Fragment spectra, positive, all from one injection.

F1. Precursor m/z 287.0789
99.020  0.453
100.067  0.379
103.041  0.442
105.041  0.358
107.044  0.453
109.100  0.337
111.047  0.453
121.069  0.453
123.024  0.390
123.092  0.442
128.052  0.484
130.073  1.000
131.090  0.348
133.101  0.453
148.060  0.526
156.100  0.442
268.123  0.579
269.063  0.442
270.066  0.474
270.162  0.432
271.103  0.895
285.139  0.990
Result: Low-mass fragments fit 133.101 C10H13+, 123.092 C7H11N2+. Retention time: 13.2 min.

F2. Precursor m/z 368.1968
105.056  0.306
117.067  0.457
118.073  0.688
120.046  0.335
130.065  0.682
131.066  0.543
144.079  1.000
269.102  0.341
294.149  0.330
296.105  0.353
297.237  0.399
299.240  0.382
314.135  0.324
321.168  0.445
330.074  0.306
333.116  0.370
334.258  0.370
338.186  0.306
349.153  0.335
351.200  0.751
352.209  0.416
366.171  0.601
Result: Low-mass fragments fit 130.065 C9H8N+. Retention time: 13.3 min.

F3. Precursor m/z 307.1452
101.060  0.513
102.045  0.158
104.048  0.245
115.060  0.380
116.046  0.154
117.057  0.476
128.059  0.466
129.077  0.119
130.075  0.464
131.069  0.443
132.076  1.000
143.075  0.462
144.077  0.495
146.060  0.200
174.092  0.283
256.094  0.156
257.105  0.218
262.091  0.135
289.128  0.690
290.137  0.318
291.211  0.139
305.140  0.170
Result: Tentative composition C19H19N2O2+. Much of the strong signal is not assigned to this ion. Retention time: 13.4 min.

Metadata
Organism: Bacteria (unidentified marine isolate)
Instrument: micrOTOF-Q II
Preparation in this study: Cultures in A1 liquid medium extracted with ethyl acetate; reverse phase C18 LC-MS on micrOTOF-Q II, electrospray positive mode.
Medium: A1 liquid medium
Method: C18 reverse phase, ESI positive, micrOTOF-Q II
Extract: ethyl acetate
Insecticidal activity class: C
Material: bacterial culture extract
Study: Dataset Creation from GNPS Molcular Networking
Tags: Marine, Bacteria
Accession: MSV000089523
